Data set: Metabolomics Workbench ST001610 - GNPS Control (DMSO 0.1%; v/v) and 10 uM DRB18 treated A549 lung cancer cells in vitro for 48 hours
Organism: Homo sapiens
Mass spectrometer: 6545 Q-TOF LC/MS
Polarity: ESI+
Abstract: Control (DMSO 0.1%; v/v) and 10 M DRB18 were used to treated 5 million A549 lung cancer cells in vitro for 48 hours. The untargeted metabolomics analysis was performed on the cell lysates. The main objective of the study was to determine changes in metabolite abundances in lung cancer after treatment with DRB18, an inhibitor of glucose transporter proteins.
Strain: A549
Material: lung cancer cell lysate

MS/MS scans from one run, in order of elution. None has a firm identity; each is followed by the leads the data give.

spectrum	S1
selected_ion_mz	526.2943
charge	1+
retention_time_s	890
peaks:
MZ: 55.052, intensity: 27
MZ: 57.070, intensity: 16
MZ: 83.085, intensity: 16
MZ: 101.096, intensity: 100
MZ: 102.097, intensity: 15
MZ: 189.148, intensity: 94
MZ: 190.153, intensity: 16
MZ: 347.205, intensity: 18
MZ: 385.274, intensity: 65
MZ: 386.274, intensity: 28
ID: Best ion formula, uncertain: C27H45NO7P+. Likely class: Glycerophospholipids. (p = 0.80).
Fragment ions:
- 57.070 C4H9+
- 83.085 C6H11+
- 101.096 C6H13O+
- 189.148 C10H21O3+
- 385.274 C25H37O3+

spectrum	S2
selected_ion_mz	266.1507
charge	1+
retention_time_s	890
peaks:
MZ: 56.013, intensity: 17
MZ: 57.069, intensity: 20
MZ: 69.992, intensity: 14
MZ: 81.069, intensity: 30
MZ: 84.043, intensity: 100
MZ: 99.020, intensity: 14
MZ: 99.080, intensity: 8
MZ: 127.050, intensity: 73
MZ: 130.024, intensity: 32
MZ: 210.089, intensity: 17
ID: Ion C13H20N3O3+, likely [M+H]+ of C13H19N3O3; structure open. (p = 0.73).
Fragment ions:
- 56.013 C2H2NO+
- 57.069 C4H9+
- 69.992 C2NO2+
- 81.069 C6H9+
- 84.043 C4H6NO+
- 99.080 C6H11O+
- 127.050 C5H7N2O2+
- 130.024 C3H4N3O3+
Chance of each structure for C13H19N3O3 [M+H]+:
- C=CCn1c(=O)n(CC=C)c(=O)n(C(C)(C)C)c1=O (in silico): 10%
- 1-butyl-3,5-bis(prop-2-enyl)-1,3,5-triazinane-2,4,6-trione, C=CCn1c(=O)n(CC=C)c(=O)n(CCCC)c1=O: 4%
- something else: 86%

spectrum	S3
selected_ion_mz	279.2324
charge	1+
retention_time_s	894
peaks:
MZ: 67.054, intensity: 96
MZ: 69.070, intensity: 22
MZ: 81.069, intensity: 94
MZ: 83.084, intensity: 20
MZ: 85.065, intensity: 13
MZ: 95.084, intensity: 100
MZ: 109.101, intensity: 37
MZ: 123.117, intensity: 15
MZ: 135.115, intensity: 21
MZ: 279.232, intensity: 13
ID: Composition C18H31O2+; not identified further. Likely class: Fatty Acyls. A better scan would help confirm this. (p = 0.98).
Fragment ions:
- 67.054 C5H7+
- 69.070 C5H9+
- 81.069 C6H9+
- 85.065 C5H9O+
- 95.084 C7H11+
- 109.101 C8H13+
- 123.117 C9H15+
- 279.232 C18H31O2+ (precursor)

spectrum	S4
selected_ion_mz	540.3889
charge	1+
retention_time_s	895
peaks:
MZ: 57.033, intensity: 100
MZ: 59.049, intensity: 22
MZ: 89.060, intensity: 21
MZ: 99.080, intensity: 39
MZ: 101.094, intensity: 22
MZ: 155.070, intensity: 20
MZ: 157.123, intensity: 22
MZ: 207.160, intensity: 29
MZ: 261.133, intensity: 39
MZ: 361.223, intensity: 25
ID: Low-mass fragments fit 157.123 C9H17O2+, 89.060 C4H9O2+, 59.049 C3H7O+, 57.033 C3H5O+. Formula: undetermined. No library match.

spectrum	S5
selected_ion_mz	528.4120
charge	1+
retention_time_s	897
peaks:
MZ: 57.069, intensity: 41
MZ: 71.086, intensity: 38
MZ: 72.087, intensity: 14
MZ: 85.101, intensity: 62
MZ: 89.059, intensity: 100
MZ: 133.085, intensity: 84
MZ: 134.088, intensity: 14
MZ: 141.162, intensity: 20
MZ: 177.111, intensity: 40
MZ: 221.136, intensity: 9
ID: [M+NH4]+ of C26H54O9; a weak lead is CCCCCCCCCCOCCOCCOCCOCCOCCOCCOCCOCCO or something close to it. Likely class: Organooxygen compounds. (p = 0.68).
Fragment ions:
- 57.069 C4H9+
- 71.086 C5H11+
- 85.101 C6H13+
- 89.059 C4H9O2+
- 133.085 C6H13O3+
- 177.111 C8H17O4+
Chance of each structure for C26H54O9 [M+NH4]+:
- CCCCCCCCCCOCCOCCOCCOCCOCCOCCOCCOCCO: 68%
- something else: 32%

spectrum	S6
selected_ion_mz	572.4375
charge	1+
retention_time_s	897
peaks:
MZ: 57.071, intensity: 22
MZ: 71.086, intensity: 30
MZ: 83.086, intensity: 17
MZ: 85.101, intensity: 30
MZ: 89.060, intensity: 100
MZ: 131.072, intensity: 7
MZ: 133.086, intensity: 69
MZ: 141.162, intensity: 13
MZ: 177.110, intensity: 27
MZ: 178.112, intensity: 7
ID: [M+NH4]+ of C28H58O10; a weak lead is CCCCCCCCCCOCCOCCOCCOCCOCCOCCOCCOCCOCCO or something close to it. Likely class: Organooxygen compounds. (p = 0.52).
Fragment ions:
- 57.071 C4H9+
- 71.086 C5H11+
- 83.086 C6H11+
- 85.101 C6H13+
- 89.060 C4H9O2+
- 133.086 C6H13O3+
Chance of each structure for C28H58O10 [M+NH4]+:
- CCCCCCCCCCOCCOCCOCCOCCOCCOCCOCCOCCOCCO: 52%
- CC(C)CCCCCCCOCCOCCOCCOCCOCCOCCOCCOCCOCCO: 4%
- something else: 44%

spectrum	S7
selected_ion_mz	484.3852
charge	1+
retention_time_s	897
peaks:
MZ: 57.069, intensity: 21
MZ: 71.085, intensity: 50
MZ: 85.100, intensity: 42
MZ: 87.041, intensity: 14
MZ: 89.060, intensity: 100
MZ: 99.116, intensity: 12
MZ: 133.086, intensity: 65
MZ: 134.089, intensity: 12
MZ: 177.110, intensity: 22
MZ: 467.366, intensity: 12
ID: [M+NH4]+ of C24H50O8; a weak lead is CCCCCCCCCCOCCOCCOCCOCCOCCOCCOCCO or something close to it. Likely class: Organooxygen compounds. (p = 0.64).
Fragment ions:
- 57.069 C4H9+
- 71.085 C5H11+
- 89.060 C4H9O2+
- 99.116 C7H15+
- 133.086 C6H13O3+
Chance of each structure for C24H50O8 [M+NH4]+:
- CCCCCCCCCCOCCOCCOCCOCCOCCOCCOCCO: 64%
- something else: 36%

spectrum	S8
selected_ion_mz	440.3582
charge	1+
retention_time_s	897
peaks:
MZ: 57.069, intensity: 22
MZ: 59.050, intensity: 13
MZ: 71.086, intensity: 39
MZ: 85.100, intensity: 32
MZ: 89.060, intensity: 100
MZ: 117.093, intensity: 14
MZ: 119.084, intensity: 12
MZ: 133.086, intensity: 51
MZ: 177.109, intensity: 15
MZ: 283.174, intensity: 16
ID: [M+NH4]+ of C22H46O7; a weak lead is CCCCCCCCCCOCCOCCOCCOCCOCCOCCO or something close to it. Likely class: Organooxygen compounds. (p = 0.60).
Fragment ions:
- 57.069 C4H9+
- 59.050 C3H7O+
- 71.086 C5H11+
- 85.100 C6H13+
- 89.060 C4H9O2+
- 133.086 C6H13O3+
- 283.174 C12H27O7+
Chance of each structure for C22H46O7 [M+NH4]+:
- CCCCCCCCCCOCCOCCOCCOCCOCCOCCO: 60%
- CC(C)CCCCCCCOCCOCCOCCOCCOCCOCCO: 6%
- something else: 34%

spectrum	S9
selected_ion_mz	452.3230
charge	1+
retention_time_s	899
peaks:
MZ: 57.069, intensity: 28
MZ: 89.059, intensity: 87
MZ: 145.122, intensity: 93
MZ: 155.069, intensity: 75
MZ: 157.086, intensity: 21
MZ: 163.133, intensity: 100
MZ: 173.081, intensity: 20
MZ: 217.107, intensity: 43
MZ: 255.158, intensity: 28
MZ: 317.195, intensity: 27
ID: [M+NH4]+ of C22H42O8; best candidate, uncertain: Bis[2-(2-butoxyethoxy)ethyl] hexandioate, CCCCOCCOCCOC(=O)CCCCC(=O)OCCOCCOCCCC. (p = 0.69).
Fragment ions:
- 57.069 C4H9+
- 89.059 C4H9O2+
- 145.122 C8H17O2+
- 157.086 C8H13O3+
- 163.133 C8H19O3+
- 173.081 C8H13O4+
- 217.107 C10H17O5+
Chance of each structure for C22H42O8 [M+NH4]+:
- Bis[2-(2-butoxyethoxy)ethyl] hexandioate, CCCCOCCOCCOC(=O)CCCCC(=O)OCCOCCOCCCC: 69%
- something else: 31%

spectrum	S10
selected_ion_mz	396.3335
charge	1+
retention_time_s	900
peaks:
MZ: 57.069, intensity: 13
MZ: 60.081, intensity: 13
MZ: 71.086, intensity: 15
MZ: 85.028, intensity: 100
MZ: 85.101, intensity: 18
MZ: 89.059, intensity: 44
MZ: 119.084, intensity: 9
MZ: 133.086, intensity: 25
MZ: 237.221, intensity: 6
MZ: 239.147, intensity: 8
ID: Best ion formula, uncertain: C20H46NO6+. This spectrum alone may not be enough to confirm it. (p = 0.59).
Fragment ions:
- 57.069 C4H9+
- 71.086 C5H11+
- 85.028 C4H5O2+
- 85.101 C6H13+
- 89.059 C4H9O2+
- 133.086 C6H13O3+
- 239.147 C10H23O6+
Chance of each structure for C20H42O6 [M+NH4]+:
- 2-[2-[2-[2-(2-decoxyethoxy)ethoxy]ethoxy]ethoxy]ethanol, CCCCCCCCCCOCCOCCOCCOCCOCCO: 30%
- CCCCC(C)CCCCOCCOCCOCCOCCOCCO: 3%
- something else: 67%

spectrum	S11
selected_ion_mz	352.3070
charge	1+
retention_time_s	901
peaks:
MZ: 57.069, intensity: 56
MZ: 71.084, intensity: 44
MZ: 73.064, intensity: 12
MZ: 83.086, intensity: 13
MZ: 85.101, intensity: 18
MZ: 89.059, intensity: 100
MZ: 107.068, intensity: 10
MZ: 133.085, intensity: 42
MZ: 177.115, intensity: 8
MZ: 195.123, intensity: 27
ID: [M+NH4]+ of C18H38O5; a weak lead is 2-[2-[2-(2-decoxyethoxy)ethoxy]ethoxy]ethanol, CCCCCCCCCCOCCOCCOCCOCCO or something close to it. Likely class: Organooxygen compounds. (p = 0.56).
Fragment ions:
- 57.069 C4H9+
- 73.064 C4H9O+
- 83.086 C6H11+
- 85.101 C6H13+
- 195.123 C8H19O5+
Chance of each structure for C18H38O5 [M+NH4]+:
- 2-[2-[2-(2-decoxyethoxy)ethoxy]ethoxy]ethanol, CCCCCCCCCCOCCOCCOCCOCCO: 56%
- 2-[2-[2-[2-(8-methylnonoxy)ethoxy]ethoxy]ethoxy]ethanol, CC(C)CCCCCCCOCCOCCOCCOCCO: 8%
- something else: 36%

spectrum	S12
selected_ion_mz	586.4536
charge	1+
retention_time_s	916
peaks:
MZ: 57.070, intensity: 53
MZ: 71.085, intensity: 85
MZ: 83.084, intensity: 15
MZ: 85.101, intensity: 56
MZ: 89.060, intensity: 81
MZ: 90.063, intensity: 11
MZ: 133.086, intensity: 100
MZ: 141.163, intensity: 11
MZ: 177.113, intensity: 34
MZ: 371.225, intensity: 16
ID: [M+NH4]+ of C29H60O10; a weak lead is CCCCCCCCCCCOCCOCCOCCOCCOCCOCCOCCOCCOCCO or something close to it. Likely class: Organooxygen compounds. (p = 0.59).
Fragment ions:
- 57.070 C4H9+
- 71.085 C5H11+
- 85.101 C6H13+
- 89.060 C4H9O2+
- 133.086 C6H13O3+
- 141.163 C10H21+
- 177.113 C8H17O4+
- 371.225 C16H35O9+
Chance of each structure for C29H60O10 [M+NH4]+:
- CCCCCCCCCCCOCCOCCOCCOCCOCCOCCOCCOCCOCCO: 59%
- something else: 41%

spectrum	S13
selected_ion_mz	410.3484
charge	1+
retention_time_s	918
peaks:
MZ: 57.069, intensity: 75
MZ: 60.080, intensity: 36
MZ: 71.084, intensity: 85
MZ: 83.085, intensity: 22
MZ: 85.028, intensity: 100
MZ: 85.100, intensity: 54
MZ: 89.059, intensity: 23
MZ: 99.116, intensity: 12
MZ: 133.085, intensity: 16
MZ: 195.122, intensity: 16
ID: Low-mass fragments fit 89.059 C4H9O2+, 85.100 C6H13+, 85.028 C4H5O2+, 83.085 C6H11+, 71.084 C5H11+, 60.080 C3H10N+, 57.069 C4H9+. Formula: undetermined. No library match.

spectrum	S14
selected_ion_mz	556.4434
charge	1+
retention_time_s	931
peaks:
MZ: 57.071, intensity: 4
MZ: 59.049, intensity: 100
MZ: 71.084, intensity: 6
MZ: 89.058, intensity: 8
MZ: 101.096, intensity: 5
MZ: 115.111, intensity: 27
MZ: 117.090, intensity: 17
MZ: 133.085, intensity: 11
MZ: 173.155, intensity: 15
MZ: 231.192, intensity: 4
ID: [M+NH4]+ of C28H58O9; a weak lead is Octaethylene glycol monododecyl ether, CCCCCCCCCCCCOCCOCCOCCOCCOCCOCCOCCOCCO or something close to it. Likely class: Organooxygen compounds. A better scan would help confirm this. (p = 0.70).
Fragment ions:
- 59.049 C3H7O+
- 101.096 C6H13O+
- 115.111 C7H15O+
- 133.085 C6H13O3+
Chance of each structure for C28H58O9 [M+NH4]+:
- Octaethylene glycol monododecyl ether, CCCCCCCCCCCCOCCOCCOCCOCCOCCOCCOCCOCCO: 70%
- something else: 30%

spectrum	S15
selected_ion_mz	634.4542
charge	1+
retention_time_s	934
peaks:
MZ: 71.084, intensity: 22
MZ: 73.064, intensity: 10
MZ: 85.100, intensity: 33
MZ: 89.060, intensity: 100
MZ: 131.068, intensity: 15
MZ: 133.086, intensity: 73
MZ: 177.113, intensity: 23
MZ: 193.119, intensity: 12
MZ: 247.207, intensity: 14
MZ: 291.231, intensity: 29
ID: [M+NH4]+ of C33H60O10; best candidate, uncertain: Nonoxynol-9, CCCCCCCCCc1ccc(OCCOCCOCCOCCOCCOCCOCCOCCOCCO)cc1. (p = 0.52).
Fragment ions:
- 73.064 C4H9O+
- 89.060 C4H9O2+
- 133.086 C6H13O3+
- 291.231 C19H31O2+
Chance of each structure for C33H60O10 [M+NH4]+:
- Nonoxynol-9, CCCCCCCCCc1ccc(OCCOCCOCCOCCOCCOCCOCCOCCOCCO)cc1: 52%
- CCCCCCC(C)(C)c1ccc(OCCOCCOCCOCCOCCOCCOCCOCCOCCO)cc1: 8%
- CCC(C)CC(C)(CC)c1ccc(OCCOCCOCCOCCOCCOCCOCCOCCOCCO)cc1: 6%
- CCC(C)CCC(CC)c1ccc(OCCOCCOCCOCCOCCOCCOCCOCCOCCO)cc1: 6%
- something else: 28%

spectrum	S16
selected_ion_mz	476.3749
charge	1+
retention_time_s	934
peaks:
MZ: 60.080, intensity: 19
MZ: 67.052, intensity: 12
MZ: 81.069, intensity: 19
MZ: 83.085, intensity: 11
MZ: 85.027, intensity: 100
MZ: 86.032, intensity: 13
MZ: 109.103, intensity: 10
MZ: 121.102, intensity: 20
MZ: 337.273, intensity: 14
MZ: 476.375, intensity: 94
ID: Best ion formula, uncertain: C29H50NO4+. A better scan would help confirm this.

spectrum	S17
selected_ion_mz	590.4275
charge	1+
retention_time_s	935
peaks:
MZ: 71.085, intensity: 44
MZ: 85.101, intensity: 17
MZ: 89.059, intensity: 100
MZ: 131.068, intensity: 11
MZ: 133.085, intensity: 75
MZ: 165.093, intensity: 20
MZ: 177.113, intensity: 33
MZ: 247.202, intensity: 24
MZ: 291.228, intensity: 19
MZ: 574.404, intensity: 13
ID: [M+NH4]+ of C31H56O9; a weak lead is CCCCCCCCCc1ccc(OCCOCCOCCOCCOCCOCCOCCOCCO)cc1 or something close to it. Likely class: Phenol ethers. (p = 0.52).
Fragment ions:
- 71.085 C5H11+
- 85.101 C6H13+
Chance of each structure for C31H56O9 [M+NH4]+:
- CCCCCCCCCc1ccc(OCCOCCOCCOCCOCCOCCOCCOCCO)cc1: 42%
- CCCCCCC(C)(C)c1ccc(OCCOCCOCCOCCOCCOCCOCCOCCO)cc1: 7%
- CCC(C)CCC(CC)c1ccc(OCCOCCOCCOCCOCCOCCOCCOCCO)cc1: 3%
- something else: 48%

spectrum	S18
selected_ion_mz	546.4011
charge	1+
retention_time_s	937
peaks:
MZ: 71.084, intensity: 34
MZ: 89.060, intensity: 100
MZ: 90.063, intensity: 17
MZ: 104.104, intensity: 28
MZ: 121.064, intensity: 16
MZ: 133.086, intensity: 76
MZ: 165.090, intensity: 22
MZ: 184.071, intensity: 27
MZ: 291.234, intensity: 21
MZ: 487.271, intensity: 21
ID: Ion C29H56NO8+, likely [M+NH4]+ of C29H52O8; structure open. A better scan would help confirm this. (p = 0.89).
Fragment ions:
- 121.064 C8H9O+
- 165.090 C10H13O2+
Chance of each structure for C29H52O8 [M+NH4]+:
- CCCCCCCCCc1ccc(OCCOCCOCCOCCOCCOCCOCCO)cc1: 40%
- CCCCCCC(C)(C)c1ccc(OCCOCCOCCOCCOCCOCCOCCO)cc1: 4%
- CCC(C)CCC(CC)c1ccc(OCCOCCOCCOCCOCCOCCOCCO)cc1: 4%
- CC(C)CCCCCCc1ccc(OCCOCCOCCOCCOCCOCCOCCO)cc1: 3%
- something else: 49%

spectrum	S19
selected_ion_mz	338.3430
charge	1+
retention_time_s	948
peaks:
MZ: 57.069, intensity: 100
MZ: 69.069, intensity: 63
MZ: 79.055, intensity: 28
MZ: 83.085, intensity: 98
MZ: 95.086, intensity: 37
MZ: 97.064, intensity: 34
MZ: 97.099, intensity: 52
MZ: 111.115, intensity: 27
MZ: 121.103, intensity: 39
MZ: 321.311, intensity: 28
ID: Best ion formula, uncertain: C22H44NO+. A better scan would help confirm this.

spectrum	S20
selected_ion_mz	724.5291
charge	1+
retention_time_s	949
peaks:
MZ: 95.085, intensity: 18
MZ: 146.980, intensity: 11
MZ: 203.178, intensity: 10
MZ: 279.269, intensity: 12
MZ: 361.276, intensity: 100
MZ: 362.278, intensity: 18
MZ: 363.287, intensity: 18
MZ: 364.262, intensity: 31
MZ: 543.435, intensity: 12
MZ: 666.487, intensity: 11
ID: Ion C41H75NO7P+, likely [M+H]+ of C41H74NO7P; structure open. Likely class: Glycerophospholipids. (p = 0.88).
Fragment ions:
- 95.085 C7H11+
- 279.269 C19H35O+
- 361.276 C26H35N+•
- 363.287 C23H39O3+
- 666.487 C38H69NO6P+ (loss of C3H6O)

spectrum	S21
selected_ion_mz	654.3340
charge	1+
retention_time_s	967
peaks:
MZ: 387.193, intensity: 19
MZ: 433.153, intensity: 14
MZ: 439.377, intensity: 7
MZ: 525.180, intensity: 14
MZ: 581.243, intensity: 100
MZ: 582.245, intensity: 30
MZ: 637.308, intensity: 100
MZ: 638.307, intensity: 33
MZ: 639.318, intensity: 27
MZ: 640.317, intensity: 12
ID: Best ion formula, uncertain: C33H54NO8P2+. This spectrum alone may not be enough to confirm it. (p = 0.69).
Fragment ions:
- 433.153 C19H31O7P2+
- 439.377 C27H51O4+
- 525.180 C25H35O8P2+
- 581.243 C29H43O8P2+ (loss of C4H11N)
- 637.308 C33H51O8P2+ (loss of NH3)
- 640.317 C32H52NO8P2+ (loss of CH2)
Chance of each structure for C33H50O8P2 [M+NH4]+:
- CC(C)(C)c1ccc(OP2(=O)OCC3(CO2)COP(=O)(Oc2ccc(C(C)(C)C)cc2C(C)(C)C)OC3)c(C(C)(C)C)c1: 34%
- something else: 66%

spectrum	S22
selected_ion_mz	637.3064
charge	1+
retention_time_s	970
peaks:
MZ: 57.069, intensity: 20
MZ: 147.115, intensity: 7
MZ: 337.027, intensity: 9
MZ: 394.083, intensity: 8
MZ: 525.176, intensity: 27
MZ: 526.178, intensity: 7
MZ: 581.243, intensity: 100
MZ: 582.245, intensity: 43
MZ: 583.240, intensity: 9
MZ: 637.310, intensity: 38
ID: Precursor loses C4H8 to 581.243. Low-mass fragments fit 57.069 C4H9+. Formula: undetermined. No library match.

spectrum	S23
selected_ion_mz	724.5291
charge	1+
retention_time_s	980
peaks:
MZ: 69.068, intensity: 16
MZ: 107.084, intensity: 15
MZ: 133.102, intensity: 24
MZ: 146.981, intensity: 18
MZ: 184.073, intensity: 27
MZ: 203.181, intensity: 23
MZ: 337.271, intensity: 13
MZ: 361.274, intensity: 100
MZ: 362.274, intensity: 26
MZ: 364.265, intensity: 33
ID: Likely the lipid PE O-36:5 (C41H74NO7P, [M+H]+). (p = 0.87).
Fragment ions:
- 133.102 C10H13+
- 184.073 C5H15NO4P+
- 361.274 C23H37O3+

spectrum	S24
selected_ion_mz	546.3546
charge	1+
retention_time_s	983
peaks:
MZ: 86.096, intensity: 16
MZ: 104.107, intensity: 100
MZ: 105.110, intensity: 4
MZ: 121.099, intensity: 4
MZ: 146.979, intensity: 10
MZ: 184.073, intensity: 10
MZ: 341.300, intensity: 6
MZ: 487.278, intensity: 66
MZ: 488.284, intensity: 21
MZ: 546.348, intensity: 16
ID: Ion C26H54NNaO7P+, likely [M+Na]+ of C26H54NO7P; structure open. Likely class: Glycerophospholipids. (p = 0.96).
Fragment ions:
- 86.096 C5H12N+
- 104.107 C5H14NO+
- 487.278 C23H45NaO7P+ (loss of C3H9N)
- 546.348 C26H54NNaO7P+ (precursor)

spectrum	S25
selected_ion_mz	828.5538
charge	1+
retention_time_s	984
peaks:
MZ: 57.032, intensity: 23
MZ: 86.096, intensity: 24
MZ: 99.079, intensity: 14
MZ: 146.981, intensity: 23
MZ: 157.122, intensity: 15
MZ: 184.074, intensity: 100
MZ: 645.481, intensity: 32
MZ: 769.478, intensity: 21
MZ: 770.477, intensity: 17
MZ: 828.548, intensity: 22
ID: Best ion formula, uncertain: C46H80NNaO8P+. Likely class: Glycerophospholipids. (p = 0.63).
Fragment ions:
- 86.096 C5H12N+
- 146.981 C2H5NaO4P+
- 157.122 C9H17O2+
- 769.478 C43H71NaO8P+ (loss of C3H9N)
- 828.548 C46H80NNaO8P+ (precursor)

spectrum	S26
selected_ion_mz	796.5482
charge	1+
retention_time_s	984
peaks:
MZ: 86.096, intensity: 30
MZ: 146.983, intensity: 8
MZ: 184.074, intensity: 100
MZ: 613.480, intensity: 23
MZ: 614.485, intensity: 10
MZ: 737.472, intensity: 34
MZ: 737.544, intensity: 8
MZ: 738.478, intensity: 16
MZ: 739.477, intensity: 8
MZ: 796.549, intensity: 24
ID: Best ion formula, uncertain: C42H80NNaO9P+. (p = 0.64).
Fragment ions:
- 86.096 C5H12N+
- 146.983 C4H4O4P+
- 737.472 C39H71NaO9P+ (loss of C3H9N)
- 737.544 C41H79NaO7P+ (loss of CHNO2)
- 738.478 C39H72NaO9P+•
- 796.549 C42H80NNaO9P+ (precursor)

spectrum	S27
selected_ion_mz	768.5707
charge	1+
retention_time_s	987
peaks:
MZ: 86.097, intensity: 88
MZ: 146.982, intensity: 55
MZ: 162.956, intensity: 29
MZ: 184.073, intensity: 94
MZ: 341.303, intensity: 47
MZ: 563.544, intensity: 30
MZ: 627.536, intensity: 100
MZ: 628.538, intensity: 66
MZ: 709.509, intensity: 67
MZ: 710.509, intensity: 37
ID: Low-mass fragments fit 86.097 C5H12N+. Formula: undetermined. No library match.

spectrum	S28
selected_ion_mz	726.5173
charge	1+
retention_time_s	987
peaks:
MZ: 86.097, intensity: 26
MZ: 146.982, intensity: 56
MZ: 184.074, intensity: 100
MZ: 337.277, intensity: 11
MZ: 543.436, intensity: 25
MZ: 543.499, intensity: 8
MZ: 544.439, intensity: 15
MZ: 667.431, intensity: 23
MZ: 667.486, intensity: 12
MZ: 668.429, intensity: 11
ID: Low-mass fragments fit 86.097 C5H12N+. Formula: undetermined. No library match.

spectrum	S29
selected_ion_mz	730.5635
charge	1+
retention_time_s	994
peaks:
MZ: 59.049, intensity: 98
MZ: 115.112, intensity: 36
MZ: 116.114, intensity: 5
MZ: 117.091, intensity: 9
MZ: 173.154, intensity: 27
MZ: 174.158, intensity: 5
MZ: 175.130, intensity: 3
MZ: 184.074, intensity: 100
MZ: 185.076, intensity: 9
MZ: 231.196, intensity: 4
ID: Low-mass fragments fit 173.154 C10H21O2+, 115.112 C7H15O+, 59.049 C3H7O+. Formula: undetermined. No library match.

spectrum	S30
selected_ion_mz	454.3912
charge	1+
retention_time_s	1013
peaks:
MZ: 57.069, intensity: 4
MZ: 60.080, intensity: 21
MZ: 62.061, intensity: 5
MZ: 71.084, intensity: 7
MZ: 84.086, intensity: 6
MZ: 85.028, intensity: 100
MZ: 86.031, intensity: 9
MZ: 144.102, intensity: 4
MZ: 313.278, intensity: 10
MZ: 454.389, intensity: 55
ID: Composition C27H52NO4+; not identified further. A better scan would help confirm this. (p = 0.97).
Fragment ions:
- 60.080 C3H10N+
- 85.028 C4H5O2+
- 144.102 C7H14NO2+
- 454.389 C27H52NO4+ (precursor)

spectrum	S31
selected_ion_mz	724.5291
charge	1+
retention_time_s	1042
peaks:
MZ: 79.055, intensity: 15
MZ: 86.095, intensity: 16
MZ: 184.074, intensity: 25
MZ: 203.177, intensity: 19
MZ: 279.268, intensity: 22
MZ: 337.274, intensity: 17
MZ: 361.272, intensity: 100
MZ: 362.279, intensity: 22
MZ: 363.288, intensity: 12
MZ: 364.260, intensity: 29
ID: Ion C41H75NO7P+, likely [M+H]+ of C41H74NO7P; structure open. Likely class: Glycerophospholipids. (p = 0.83).
Fragment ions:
- 79.055 C6H7+
- 279.268 C19H35O+
- 337.274 C21H37O3+
- 361.272 C23H37O3+
- 362.279 C23H38O3+•
- 363.288 C23H39O3+
- 364.260 C18H39NO4P+

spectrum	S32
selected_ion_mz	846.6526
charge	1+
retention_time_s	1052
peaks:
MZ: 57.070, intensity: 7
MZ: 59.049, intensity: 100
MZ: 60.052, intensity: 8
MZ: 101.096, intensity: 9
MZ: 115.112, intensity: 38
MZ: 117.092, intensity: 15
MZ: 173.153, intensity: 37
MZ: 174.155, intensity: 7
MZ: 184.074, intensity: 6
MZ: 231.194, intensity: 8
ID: Low-mass fragments fit 173.153 C10H21O2+, 115.112 C7H15O+, 59.049 C3H7O+, 57.070 C4H9+. Formula: undetermined. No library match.

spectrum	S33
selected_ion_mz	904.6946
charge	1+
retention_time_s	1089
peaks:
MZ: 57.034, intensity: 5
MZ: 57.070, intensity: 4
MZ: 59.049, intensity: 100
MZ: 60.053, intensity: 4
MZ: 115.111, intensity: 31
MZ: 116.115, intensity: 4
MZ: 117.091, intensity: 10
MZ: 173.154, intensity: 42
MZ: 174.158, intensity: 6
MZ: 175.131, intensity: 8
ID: Best ion formula, uncertain: C46H98NO15+. (p = 0.59).
Fragment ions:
- 57.034 C3H5O+
- 57.070 C4H9+
- 59.049 C3H7O+
- 115.111 C7H15O+
- 117.091 C6H13O2+
Chance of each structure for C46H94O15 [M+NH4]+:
- CCCCOCC(C)OCC(C)OCC(C)OCC(C)OCC(C)OCC(C)OCC(C)OCC(C)OCC(C)OCC(C)OCC(C)OCC(C)OCC(C)OCC(C)O: 30%
- CCCCOC(C)COC(C)COC(C)COC(C)COC(C)COC(C)COC(C)COC(C)COC(C)COC(C)COC(C)COC(C)COC(C)COC(C)CO: 16%
- something else: 54%

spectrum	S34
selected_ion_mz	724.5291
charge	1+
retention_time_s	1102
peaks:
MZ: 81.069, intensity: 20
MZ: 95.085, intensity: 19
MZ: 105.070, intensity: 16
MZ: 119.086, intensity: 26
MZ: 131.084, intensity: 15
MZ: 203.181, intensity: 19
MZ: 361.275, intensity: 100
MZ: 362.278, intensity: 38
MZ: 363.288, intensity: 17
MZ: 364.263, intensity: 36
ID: Likely the lipid PE O-36:5 (C41H74NO7P, [M+H]+). (p = 0.83).
Fragment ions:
- 81.069 C6H9+
- 95.085 C7H11+
- 105.070 C8H9+
- 119.086 C9H11+
- 361.275 C23H37O3+
- 363.288 C23H39O3+
- 364.263 C25H34NO+
